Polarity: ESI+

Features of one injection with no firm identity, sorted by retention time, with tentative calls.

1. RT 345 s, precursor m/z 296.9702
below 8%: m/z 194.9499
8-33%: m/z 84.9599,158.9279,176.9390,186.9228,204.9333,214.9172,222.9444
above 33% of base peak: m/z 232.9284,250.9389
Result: Likely inorganic or metal-containing ion.

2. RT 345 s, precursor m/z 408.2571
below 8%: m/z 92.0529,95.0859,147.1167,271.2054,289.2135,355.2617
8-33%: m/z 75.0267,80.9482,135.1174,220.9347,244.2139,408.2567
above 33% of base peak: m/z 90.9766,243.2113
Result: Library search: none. No confident formula. Fragments with one fitting formula: 147.1167 C11H15+, 135.1174 C10H15+, 95.0859 C7H11+.

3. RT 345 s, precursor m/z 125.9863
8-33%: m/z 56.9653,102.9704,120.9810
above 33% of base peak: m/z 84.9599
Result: Likely calcium adduct ion: CaC3H4NO2+.
